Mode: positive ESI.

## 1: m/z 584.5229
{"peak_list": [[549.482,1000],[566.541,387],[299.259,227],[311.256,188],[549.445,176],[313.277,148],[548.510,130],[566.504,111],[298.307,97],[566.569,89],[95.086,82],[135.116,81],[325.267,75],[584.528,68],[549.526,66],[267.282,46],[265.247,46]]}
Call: The ion is C35H70NO5+. This scan alone may not settle the call. Elutes at 682 s.

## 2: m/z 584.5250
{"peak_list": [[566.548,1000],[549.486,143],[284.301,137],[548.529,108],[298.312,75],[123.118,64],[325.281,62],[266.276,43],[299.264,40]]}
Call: The ion is C35H70NO5+. This scan alone may not settle the call. Some main peaks are unassigned, so the spectrum may be mixed. Elutes at 680 s.

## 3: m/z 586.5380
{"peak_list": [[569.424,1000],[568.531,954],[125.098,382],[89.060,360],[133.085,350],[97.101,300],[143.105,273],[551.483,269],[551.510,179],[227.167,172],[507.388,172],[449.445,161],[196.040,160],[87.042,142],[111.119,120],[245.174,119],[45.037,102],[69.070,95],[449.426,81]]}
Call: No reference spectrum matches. No formula scored well. Precursor loses H2O to 568.531. Low-mass fragments fit 111.119 C8H15+, 97.101 C7H13+, 89.060 C4H9O2+, 69.070 C5H9+. Often a marker: 89.060 (polyethylene glycol unit); isomers are possible. Elutes at 680 s.

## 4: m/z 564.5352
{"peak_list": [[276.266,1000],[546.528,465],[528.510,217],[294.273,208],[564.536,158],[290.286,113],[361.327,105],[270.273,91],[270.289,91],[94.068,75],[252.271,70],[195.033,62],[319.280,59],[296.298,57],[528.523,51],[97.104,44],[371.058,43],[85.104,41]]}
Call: The ion is C36H70NO3+. This scan alone may not settle the call. Elutes at 677 s.

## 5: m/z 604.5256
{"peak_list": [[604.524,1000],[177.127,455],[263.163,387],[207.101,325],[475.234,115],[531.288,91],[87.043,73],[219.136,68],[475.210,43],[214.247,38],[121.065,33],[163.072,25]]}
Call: Probably Cer 36:1;O3, C36H71NO4, as [M+Na]+. Another ion of the same compound would help confirm this. Elutes at 683 s.
Peak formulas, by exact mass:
87.043 C4H7O2+
121.065 C8H9O+
163.072 C8H12NaO2+
177.127 C12H17O+
219.136 C12H20NaO2+
604.524 precursor

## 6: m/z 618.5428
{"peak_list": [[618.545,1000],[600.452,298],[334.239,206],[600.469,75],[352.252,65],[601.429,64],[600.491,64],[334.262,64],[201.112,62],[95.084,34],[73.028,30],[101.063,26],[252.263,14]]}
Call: The ion is C37H73NNaO4+. Another ion of the same compound would help confirm this. Elutes at 700 s.

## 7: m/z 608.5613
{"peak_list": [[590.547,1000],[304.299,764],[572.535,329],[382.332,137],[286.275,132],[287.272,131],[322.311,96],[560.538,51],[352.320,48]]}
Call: Probably Cer 38:2;O3, C38H73NO4, as [M+H]+. Elutes at 699 s.
Peak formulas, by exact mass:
286.275 C17H36NO2+
287.272 C21H35+
304.299 C21H38N+
322.311 C21H40NO+
352.320 C22H42NO2+
382.332 C23H44NO3+
560.538 C37H70NO2+ (CH4O2 lost)
590.547 C38H72NO3+ (H2O lost)

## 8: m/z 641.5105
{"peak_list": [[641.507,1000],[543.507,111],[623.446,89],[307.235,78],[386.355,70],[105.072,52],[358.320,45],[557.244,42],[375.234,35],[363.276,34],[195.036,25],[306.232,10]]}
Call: The ion is C39H70NaO5+. Another ion of the same compound would help confirm this. Elutes at 691 s.

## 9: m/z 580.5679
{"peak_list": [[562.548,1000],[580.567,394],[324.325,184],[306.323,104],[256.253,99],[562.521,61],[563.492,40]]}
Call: The ion is C37H74NO3+. Some main peaks are unassigned, so the spectrum may be mixed. Elutes at 695 s.

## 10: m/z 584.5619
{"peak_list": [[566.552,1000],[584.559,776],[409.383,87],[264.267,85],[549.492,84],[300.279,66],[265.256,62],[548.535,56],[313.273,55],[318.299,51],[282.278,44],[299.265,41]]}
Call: Likely formula C36H73NO4 ([M+H]+, ion C36H74NO4+). Class: Sphingolipids. Elutes at 695 s.
Peak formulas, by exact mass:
264.267 C18H34N+
265.256 C18H33O+
282.278 C18H36NO+
313.273 C19H37O3+
318.299 C18H40NO3+
566.552 C36H72NO3+ (H2O lost)
584.559 precursor

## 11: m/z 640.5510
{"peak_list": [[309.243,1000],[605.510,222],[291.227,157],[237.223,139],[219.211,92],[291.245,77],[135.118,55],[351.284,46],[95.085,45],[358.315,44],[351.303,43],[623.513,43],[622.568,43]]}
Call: Likely formula C38H70O6 ([M+NH4]+, ion C38H74NO6+). Elutes at 675 s.
Peak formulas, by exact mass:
95.085 C7H11+
135.118 C10H15+
219.211 C16H27+
237.223 C16H29O+
309.243 C19H33O3+
351.303 C26H39+
605.510 C38H69O5+ (H2O + NH3 lost)

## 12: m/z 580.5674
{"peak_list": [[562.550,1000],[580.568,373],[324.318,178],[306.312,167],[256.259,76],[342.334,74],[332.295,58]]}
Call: The ion is C37H74NO3+. This scan alone may not settle the call. Elutes at 698 s.

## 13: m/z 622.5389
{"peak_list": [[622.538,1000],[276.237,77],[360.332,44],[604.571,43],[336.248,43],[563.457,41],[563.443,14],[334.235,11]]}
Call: Tentative composition C38H72NO5+. This scan alone may not settle the call. Elutes at 686 s.

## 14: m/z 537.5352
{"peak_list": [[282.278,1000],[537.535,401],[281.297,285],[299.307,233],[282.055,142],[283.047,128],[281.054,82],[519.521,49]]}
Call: [M+H]+ of C34H68N2O2; probably N-[2-(hexadecanoylamino)ethyl]hexadecanamide, CCCCCCCCCCCCCCCC(=O)NCCNC(=O)CCCCCCCCCCCCCCC or a near isomer. Class: Fatty Acyls. Elutes at 688 s.
Peak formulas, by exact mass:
281.297 C18H37N2+
282.278 C18H36NO+
299.307 C18H39N2O+
519.521 C34H67N2O+ (H2O lost)
537.535 precursor
Ranked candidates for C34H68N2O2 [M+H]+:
N-[2-(hexadecanoylamino)ethyl]hexadecanamide, CCCCCCCCCCCCCCCC(=O)NCCNC(=O)CCCCCCCCCCCCCCC (0.71)
2-hexyl-N-[2-(2-hexyldecanoylamino)ethyl]decanamide, CCCCCCCCC(CCCCCC)C(=O)NCCNC(=O)C(CCCCCC)CCCCCCCC (0.04)
other (0.25)

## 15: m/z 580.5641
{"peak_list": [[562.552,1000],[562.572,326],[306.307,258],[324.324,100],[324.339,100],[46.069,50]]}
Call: A weak lead: Cer 37:1;O2, C37H73NO3, [M+H]+. Elutes at 700 s.
Peak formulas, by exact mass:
324.324 C21H42NO+
562.552 C37H72NO2+ (H2O lost)

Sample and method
Source given for the study: unidentified soil organisms
MS platform: TripleTOF 5600
Method: positive mode, TripleTOF 5600
Material: soil
Project: Nitrogen deposition soil samples
Accession: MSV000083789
